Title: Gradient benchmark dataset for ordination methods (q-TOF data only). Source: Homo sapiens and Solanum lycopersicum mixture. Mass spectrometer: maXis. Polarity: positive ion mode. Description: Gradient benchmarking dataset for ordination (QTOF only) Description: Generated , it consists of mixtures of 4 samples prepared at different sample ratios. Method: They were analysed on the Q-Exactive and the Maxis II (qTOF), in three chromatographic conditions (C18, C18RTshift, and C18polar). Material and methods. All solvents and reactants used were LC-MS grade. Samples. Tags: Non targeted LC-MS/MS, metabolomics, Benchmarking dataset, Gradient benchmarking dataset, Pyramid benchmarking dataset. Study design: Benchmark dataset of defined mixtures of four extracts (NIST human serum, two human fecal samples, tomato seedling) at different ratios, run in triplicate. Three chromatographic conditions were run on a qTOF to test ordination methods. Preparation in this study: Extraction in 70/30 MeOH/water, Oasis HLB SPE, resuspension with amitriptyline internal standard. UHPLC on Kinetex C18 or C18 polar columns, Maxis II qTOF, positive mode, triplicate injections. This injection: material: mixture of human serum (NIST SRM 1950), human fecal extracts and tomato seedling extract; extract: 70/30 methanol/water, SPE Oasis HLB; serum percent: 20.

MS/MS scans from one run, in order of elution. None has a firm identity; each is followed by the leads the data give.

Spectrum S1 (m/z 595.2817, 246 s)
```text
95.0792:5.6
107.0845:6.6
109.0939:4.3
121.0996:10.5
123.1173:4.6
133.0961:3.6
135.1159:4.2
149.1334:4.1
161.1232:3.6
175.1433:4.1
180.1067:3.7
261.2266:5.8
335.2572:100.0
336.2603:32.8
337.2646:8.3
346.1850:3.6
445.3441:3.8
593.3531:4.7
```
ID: A weak lead: LPI 18:3, C27H47O12P, [M+H]+. This ion alone may not settle the call.
Peak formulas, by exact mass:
  107.0845 C8H11+
  121.0996 C9H13+
  123.1173 C9H15+
  135.1159 C10H15+
  149.1334 C11H17+
  335.2572 C21H35O3+

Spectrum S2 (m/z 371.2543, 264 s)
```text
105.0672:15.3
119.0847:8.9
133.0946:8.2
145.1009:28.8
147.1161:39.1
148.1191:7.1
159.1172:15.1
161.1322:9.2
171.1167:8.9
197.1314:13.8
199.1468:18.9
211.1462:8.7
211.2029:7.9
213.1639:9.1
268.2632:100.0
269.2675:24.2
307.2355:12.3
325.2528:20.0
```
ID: Tentative composition C24H35O3+. This ion alone may not settle the call. Some main peaks are unassigned, so the spectrum may be mixed.

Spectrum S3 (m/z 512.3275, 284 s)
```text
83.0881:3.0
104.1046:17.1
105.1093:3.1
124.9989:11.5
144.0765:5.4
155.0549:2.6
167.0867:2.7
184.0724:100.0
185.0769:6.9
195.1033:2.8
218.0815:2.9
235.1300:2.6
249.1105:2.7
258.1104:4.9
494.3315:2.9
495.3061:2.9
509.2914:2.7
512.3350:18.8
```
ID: A weak lead: LPC 16:0;O, C24H50NO8P, [M+H]+.
Peak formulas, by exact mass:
  104.1046 C5H14NO+
  124.9989 C2H6O4P+
  184.0724 C5H15NO4P+
  512.3350 C24H51NO8P+ precursor

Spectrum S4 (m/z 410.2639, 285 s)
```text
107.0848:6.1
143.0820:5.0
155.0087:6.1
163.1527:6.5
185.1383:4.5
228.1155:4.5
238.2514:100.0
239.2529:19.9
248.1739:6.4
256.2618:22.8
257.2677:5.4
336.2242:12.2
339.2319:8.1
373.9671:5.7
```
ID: A weak lead: LPE O-14:1, C19H40NO6P, [M+H]+. This scan alone may not settle the call.
Peak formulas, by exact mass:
  107.0848 C8H11+
  155.0087 C3H8O5P+
  238.2514 C16H32N+
  256.2618 C16H34NO+
  336.2242 C16H35NO4P+ loss of C3H6O2

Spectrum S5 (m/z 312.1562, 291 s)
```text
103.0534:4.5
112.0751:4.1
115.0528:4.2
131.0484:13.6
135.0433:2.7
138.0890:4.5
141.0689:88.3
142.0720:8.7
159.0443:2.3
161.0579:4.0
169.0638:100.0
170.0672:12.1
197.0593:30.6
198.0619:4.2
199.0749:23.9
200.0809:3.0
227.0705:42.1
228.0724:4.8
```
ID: Tentative composition C19H22NO3+. This scan alone may not settle the call.
Peak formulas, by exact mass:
  103.0534 C8H7+
  112.0751 C6H10NO+
  115.0528 C9H7+
  131.0484 C9H7O+
  138.0890 C8H12NO+
  141.0689 C11H9+
  161.0579 C10H9O2+
  169.0638 C12H9O+
  197.0593 C13H9O2+
  199.0749 C13H11O2+
  227.0705 C14H11O3+ loss of C5H11N

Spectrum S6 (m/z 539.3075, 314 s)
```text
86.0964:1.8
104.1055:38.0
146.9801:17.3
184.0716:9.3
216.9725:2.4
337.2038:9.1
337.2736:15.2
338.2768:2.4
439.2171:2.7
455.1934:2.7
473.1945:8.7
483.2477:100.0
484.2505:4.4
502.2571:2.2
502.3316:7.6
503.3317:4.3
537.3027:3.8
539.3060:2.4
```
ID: Tentative composition C24H48N2O9P+. This ion alone may not settle the call.
Peak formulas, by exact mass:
  104.1055 C5H14NO+
  184.0716 C5H15NO4P+
  483.2477 C20H40N2O9P+ loss of C4H8

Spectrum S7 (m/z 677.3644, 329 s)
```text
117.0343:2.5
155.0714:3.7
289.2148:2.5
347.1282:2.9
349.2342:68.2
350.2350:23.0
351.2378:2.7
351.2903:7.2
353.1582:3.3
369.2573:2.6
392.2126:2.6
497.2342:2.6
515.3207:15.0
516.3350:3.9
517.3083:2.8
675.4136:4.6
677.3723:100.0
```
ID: Tentative composition C31H58NaO14+.
Peak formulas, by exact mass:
  351.2903 C22H39O3+
  677.3723 C31H58NaO14+ precursor

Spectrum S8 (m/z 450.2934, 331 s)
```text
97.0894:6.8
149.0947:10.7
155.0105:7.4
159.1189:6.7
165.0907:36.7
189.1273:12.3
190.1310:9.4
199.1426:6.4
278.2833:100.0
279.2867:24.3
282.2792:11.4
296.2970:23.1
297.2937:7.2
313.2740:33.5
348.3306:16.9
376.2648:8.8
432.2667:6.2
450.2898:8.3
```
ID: Tentative composition C22H45NO6P+. Class: Glycerophospholipids. This scan alone may not settle the call.
Peak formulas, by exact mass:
  149.0947 C10H13O+
  165.0907 C10H13O2+
  189.1273 C13H17O+
  278.2833 C19H36N+
  282.2792 C18H36NO+
  313.2740 C19H37O3+

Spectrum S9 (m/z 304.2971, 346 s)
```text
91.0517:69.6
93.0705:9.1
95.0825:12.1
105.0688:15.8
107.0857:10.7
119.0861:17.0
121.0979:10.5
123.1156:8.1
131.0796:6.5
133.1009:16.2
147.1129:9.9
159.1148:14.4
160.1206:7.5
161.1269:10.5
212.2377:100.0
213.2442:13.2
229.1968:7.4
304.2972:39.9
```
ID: Tentative composition C21H38N+. Class: Benzene and substituted derivatives.
Peak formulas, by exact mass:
  93.0705 C7H9+
  105.0688 C8H9+
  107.0857 C8H11+
  119.0861 C9H11+
  123.1156 C9H15+
  133.1009 C10H13+
  159.1148 C12H15+
  212.2377 C14H30N+ loss of C7H8
  304.2972 C21H38N+ precursor

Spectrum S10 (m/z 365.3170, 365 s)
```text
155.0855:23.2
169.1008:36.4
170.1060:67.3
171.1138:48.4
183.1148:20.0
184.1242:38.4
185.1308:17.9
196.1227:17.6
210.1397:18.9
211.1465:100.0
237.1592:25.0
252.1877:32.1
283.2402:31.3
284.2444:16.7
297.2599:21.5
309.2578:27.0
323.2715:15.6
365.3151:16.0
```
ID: Tentative composition C27H41+.
Peak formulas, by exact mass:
  155.0855 C12H11+
  169.1008 C13H13+
  171.1138 C13H15+
  183.1148 C14H15+
  185.1308 C14H17+
  211.1465 C16H19+
  283.2402 C21H31+ loss of C6H10
  309.2578 C23H33+ loss of C4H8
  323.2715 C24H35+ loss of C3H6
  365.3151 C27H41+ precursor
Chance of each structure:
  Cc1cc2c(c3c1C(C(C)CCCC(C)C)CC3)CCC1CC(O)CCC21C as [M+H-H2O]+ (0.09)
  Cc1c2c(cc3c1CCC1(C)C3CCC1C(C)CCCC(C)C)C=CCC2 as [M+H]+ (0.05)
  none of these (0.86)

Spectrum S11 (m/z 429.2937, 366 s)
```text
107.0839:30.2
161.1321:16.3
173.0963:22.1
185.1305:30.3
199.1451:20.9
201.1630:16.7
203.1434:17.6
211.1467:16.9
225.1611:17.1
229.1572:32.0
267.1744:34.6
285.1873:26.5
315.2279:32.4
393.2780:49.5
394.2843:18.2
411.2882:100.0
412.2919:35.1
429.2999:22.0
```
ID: Tentative composition C25H42NaO4+. This ion alone may not settle the call.
Peak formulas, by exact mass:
  161.1321 C12H17+
  173.0963 C12H13O+
  201.1630 C15H21+
  203.1434 C14H19O+
  411.2882 C25H40NaO3+ loss of H2O
  429.2999 C25H42NaO4+ precursor

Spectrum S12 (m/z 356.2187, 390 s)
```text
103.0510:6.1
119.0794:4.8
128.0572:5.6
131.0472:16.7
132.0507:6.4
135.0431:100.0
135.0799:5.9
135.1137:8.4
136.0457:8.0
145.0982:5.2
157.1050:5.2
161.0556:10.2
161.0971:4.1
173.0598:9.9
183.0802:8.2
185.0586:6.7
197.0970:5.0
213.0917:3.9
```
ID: Tentative composition C22H30NO3+. Class: Benzodioxoles.
Peak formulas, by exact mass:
  131.0472 C9H7O+
  135.0431 C8H7O2+
  135.0799 C9H11O+
  173.0598 C11H9O2+
  183.0802 C13H11O+
  185.0586 C12H9O2+
  197.0970 C14H13O+

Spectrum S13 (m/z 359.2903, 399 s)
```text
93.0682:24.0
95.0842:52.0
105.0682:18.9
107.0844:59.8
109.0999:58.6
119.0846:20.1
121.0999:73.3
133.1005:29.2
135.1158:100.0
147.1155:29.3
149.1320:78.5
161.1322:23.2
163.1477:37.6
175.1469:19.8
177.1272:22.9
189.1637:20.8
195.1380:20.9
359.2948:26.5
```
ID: Likely Lithocholic acid, CC(CCC(=O)O)C1CCC2C3CCC4CC(O)CCC4(C)C3CCC12C or a close isomer (C24H40O3, [M+H-H2O]+). Class: Steroids and steroid derivatives.
Peak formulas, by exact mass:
  93.0682 C7H9+
  95.0842 C7H11+
  105.0682 C8H9+
  107.0844 C8H11+
  109.0999 C8H13+
  119.0846 C9H11+
  121.0999 C9H13+
  133.1005 C10H13+
  135.1158 C10H15+
  147.1155 C11H15+
  149.1320 C11H17+
  161.1322 C12H17+
  163.1477 C12H19+
  175.1469 C13H19+
  177.1272 C12H17O+
  189.1637 C14H21+
  195.1380 C12H19O2+
  359.2948 C24H39O2+ precursor
Chance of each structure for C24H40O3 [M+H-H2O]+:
  Lithocholic acid, CC(CCC(=O)O)C1CCC2C3CCC4CC(O)CCC4(C)C3CCC12C (0.30)
  CC(CCC(=O)O)C1CCC2C3CCC4CCCC(O)C4(C)C3CCC12C (0.04)
  7alpha-Hydroxy-5beta-cholan-24-oic Acid, CC(CCC(=O)O)C1CCC2C3C(O)CC4CCCCC4(C)C3CCC12C (0.03)
  none of these (0.63)

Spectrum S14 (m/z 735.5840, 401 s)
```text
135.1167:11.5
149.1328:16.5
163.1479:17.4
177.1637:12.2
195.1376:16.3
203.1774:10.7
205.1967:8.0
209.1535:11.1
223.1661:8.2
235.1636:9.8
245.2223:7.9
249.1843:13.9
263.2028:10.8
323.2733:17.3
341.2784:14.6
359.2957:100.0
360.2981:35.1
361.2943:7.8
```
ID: [M+H]+ of C48H78O5; a weak lead is CC(CCC(=O)OC1CCC2(C)C(CCC3C2CCC2(C)C(C(C)CCC(=O)O)CCC32)C1)C1CCC2C3CCC4CC(O)CCC4(C)C3CCC12C or something close to it.
Peak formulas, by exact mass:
  135.1167 C10H15+
  149.1328 C11H17+
  163.1479 C12H19+
  177.1637 C13H21+
  195.1376 C12H19O2+
  203.1774 C15H23+
  209.1535 C13H21O2+
  223.1661 C14H23O2+
  245.2223 C18H29+
  249.1843 C16H25O2+
  323.2733 C24H35+
  341.2784 C24H37O+
  359.2957 C24H39O2+
  361.2943 C20H41O5+
Chance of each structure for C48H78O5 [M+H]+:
  CC(CCC(=O)OC1CCC2(C)C(CCC3C2CCC2(C)C(C(C)CCC(=O)O)CCC32)C1)C1CCC2C3CCC4CC(O)CCC4(C)C3CCC12C (0.13)
  CC(CCC(=O)OC(=O)CCC(C)C1CCC2C3CCC4CC(O)CCC4(C)C3CCC12C)C1CCC2C3CCC4CC(O)CCC4(C)C3CCC12C (0.04)
  none of these (0.83)

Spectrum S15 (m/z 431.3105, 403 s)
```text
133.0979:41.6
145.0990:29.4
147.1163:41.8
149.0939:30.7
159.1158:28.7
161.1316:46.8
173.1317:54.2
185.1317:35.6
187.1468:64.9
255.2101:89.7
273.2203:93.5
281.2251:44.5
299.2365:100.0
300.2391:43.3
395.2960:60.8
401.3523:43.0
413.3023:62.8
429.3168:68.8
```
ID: [M+H]+ of C27H42O4; a weak lead is Hecogenin, CC1CCC2(OC1)OC1CC3C4CCC5CC(O)CCC5(C)C4CC(=O)C3(C)C1C2C or something close to it.
Peak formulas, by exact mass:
  145.0990 C11H13+
  147.1163 C11H15+
  149.0939 C10H13O+
  159.1158 C12H15+
  161.1316 C12H17+
  173.1317 C13H17+
  185.1317 C14H17+
  187.1468 C14H19+
  255.2101 C19H27+
  273.2203 C19H29O+
  281.2251 C21H29+
  299.2365 C21H31O+
  395.2960 C27H39O2+ loss of 2 H2O
  413.3023 C27H41O3+ loss of H2O
Chance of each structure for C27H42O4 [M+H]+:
  Hecogenin, CC1CCC2(OC1)OC1CC3C4CCC5CC(O)CCC5(C)C4CC(=O)C3(C)C1C2C (0.31)
  CC1CCC2(OC1)OC1CC3C4CCC5CCCCC5(C)C4CC(=O)C3(C)C1C2CO (0.20)
  CC1=C(CCC(C)CO)OC2CC3C4CCC5CC(O)CCC5(C)C4CC(=O)C3(C)C12 (0.08)
  CC1CCC2(OC1)OC1C(O)C3C4CCC5CCCCC5(C)C4CC(=O)C3(C)C1C2C (0.05)
  CC1CCC2(OC1)OC1CC3C4CCC5CC(O)CCC5(C)C4C(=O)CC3(C)C1C2C (0.04)
  none of these (0.32)

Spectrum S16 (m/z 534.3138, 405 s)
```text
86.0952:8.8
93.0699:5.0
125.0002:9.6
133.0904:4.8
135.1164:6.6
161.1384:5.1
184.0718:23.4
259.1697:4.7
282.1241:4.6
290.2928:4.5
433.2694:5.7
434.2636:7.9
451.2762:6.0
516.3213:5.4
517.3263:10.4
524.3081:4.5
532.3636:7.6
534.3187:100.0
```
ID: Likely the lipid PC 18:2 (C26H48NO8P, [M+H]+). This scan alone may not settle the call.
Peak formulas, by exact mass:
  86.0952 C5H12N+
  93.0699 C7H9+
  125.0002 C2H6O4P+
  135.1164 C10H15+
  184.0718 C5H15NO4P+
  259.1697 C17H23O2+
  433.2694 C22H42O6P+
  434.2636 C21H41NO6P+
  451.2762 C22H44O7P+ loss of C4H5NO
  534.3187 C26H49NO8P+ precursor

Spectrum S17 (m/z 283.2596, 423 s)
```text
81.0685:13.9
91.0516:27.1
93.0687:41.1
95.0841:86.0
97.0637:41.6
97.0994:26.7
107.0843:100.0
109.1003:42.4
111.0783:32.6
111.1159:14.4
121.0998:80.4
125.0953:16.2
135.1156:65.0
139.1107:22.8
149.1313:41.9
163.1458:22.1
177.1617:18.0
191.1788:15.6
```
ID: Likely formula C18H34O2 ([M+H]+, ion C18H35O2+). Class: Fatty Acyls.
Peak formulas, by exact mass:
  81.0685 C6H9+
  93.0687 C7H9+
  95.0841 C7H11+
  97.0637 C6H9O+
  97.0994 C7H13+
  107.0843 C8H11+
  109.1003 C8H13+
  111.0783 C7H11O+
  111.1159 C8H15+
  121.0998 C9H13+
  125.0953 C8H13O+
  135.1156 C10H15+
  139.1107 C9H15O+
  149.1313 C11H17+

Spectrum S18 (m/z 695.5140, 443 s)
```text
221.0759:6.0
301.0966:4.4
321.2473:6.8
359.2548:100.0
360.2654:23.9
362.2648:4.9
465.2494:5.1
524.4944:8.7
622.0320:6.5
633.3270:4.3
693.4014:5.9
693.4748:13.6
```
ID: Tentative composition C42H72NaO6+.
Peak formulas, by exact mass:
  221.0759 C10H14NaO4+

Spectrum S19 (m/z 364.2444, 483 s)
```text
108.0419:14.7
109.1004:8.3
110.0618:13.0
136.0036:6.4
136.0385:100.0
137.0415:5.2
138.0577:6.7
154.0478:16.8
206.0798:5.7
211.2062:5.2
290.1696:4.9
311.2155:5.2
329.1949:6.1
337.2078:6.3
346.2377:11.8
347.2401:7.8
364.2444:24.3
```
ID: Likely 2-hydroxy-5-(tetradecanoylamino)benzoic acid, CCCCCCCCCCCCCC(=O)Nc1ccc(O)c(C(=O)O)c1 or a close isomer (C21H33NO4, [M+H]+). Class: Benzene and substituted derivatives.
Peak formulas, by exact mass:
  109.1004 C8H13+
  136.0385 C7H6NO2+
  154.0478 C7H8NO3+
  206.0798 C11H12NO3+
  211.2062 C14H27O+
  346.2377 C21H32NO3+ loss of H2O
  364.2444 C21H34NO4+ precursor
Chance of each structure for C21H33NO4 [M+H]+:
  2-hydroxy-5-(tetradecanoylamino)benzoic acid, CCCCCCCCCCCCCC(=O)Nc1ccc(O)c(C(=O)O)c1 (0.75)
  none of these (0.25)

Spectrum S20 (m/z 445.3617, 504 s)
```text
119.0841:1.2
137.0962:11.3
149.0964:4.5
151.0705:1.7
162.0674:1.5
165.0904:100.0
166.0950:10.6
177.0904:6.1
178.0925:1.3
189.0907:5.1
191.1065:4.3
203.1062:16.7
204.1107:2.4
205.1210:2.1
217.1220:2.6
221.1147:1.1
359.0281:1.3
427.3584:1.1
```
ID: Tentative composition C29H49O3+. Class: Prenol lipids.
Peak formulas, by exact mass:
  137.0962 C9H13O+
  149.0964 C10H13O+
  165.0904 C10H13O2+
  177.0904 C11H13O2+
  189.0907 C12H13O2+
  191.1065 C12H15O2+
  203.1062 C13H15O2+
Chance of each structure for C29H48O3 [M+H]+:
  Cc1c(C)c2c(c(C)c1O)CC(=O)C(C)(CCCC(C)CCCC(C)CCCC(C)C)O2 (0.30)
  Cc1c(C)c2c(c(C=O)c1O)CCC(C)(CCCC(C)CCCC(C)CCCC(C)C)O2 (0.08)
  CC(=CCc1c(C)c(O)c(C)c(C)c1O)C(=O)CCC(C)CCCC(C)CCCC(C)C (0.07)
  none of these (0.55)

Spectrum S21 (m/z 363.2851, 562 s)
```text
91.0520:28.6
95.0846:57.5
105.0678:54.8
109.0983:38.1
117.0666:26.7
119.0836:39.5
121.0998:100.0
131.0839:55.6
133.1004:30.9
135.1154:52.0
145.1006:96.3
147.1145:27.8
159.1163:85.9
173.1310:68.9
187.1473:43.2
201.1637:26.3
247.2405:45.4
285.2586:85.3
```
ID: Tentative composition C23H39O3+.
Peak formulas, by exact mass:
  91.0520 C7H7+
  95.0846 C7H11+
  105.0678 C8H9+
  119.0836 C9H11+
  121.0998 C9H13+
  131.0839 C10H11+
  133.1004 C10H13+
  135.1154 C10H15+
  145.1006 C11H13+
  147.1145 C11H15+
  159.1163 C12H15+
  173.1310 C13H17+
  187.1473 C14H19+
  201.1637 C15H21+
  247.2405 C18H31+
  285.2586 C21H33+ loss of C2H6O3

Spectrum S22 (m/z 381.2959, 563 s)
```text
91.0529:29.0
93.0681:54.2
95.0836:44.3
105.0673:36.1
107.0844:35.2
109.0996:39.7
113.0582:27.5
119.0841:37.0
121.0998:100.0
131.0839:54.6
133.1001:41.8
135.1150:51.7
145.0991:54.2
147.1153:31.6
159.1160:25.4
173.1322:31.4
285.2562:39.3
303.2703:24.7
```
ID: Likely formula C23H40O4 ([M+H]+, ion C23H41O4+).
Peak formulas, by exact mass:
  91.0529 C7H7+
  93.0681 C7H9+
  95.0836 C7H11+
  107.0844 C8H11+
  109.0996 C8H13+
  113.0582 C6H9O2+
  119.0841 C9H11+
  121.0998 C9H13+
  131.0839 C10H11+
  133.1001 C10H13+
  135.1150 C10H15+
  145.0991 C11H13+
  147.1153 C11H15+
  159.1160 C12H15+
  173.1322 C13H17+
  285.2562 C21H33+ loss of C2H8O4

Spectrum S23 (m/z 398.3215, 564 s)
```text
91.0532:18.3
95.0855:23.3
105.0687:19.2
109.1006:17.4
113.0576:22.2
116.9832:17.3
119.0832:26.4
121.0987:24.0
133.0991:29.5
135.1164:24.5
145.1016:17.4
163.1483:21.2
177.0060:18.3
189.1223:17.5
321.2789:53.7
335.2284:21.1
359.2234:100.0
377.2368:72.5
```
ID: Likely formula C23H40O4 ([M+NH4]+, ion C23H44NO4+).
Peak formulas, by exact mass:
  91.0532 C7H7+
  95.0855 C7H11+
  105.0687 C8H9+
  109.1006 C8H13+
  113.0576 C6H9O2+
  119.0832 C9H11+
  121.0987 C9H13+
  133.0991 C10H13+
  135.1164 C10H15+
  145.1016 C11H13+
  163.1483 C12H19+
  321.2789 C21H37O2+ loss of C2H7NO2
Chance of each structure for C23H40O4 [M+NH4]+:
  Persin, CCCCCC=CCC=CCCCCCCCC(=O)CC(O)COC(C)=O (0.17)
  none of these (0.83)

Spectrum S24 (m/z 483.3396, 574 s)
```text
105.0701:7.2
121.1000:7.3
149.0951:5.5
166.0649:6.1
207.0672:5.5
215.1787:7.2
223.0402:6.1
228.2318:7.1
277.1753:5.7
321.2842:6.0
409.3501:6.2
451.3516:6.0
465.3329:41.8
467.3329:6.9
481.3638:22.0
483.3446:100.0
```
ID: Tentative composition C29H48NaO4+. This ion alone may not settle the call.
Peak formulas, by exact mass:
  105.0701 C8H9+
  121.1000 C9H13+
  149.0951 C10H13O+
  215.1787 C16H23+
  465.3329 C29H46NaO3+ loss of H2O
  483.3446 C29H48NaO4+ precursor

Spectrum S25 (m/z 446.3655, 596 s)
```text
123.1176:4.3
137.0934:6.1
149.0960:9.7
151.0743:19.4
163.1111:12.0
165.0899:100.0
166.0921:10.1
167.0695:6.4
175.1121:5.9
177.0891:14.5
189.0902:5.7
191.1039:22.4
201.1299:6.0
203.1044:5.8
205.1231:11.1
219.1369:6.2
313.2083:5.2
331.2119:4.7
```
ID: Tentative composition C28H48NO3+. This scan alone may not settle the call.
Peak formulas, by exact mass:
  123.1176 C9H15+
  137.0934 C9H13O+
  149.0960 C10H13O+
  151.0743 C9H11O2+
  163.1111 C11H15O+
  165.0899 C10H13O2+
  167.0695 C9H11O3+
  175.1121 C12H15O+
  177.0891 C11H13O2+
  189.0902 C12H13O2+
  191.1039 C12H15O2+
  203.1044 C13H15O2+
  205.1231 C13H17O2+
  219.1369 C14H19O2+
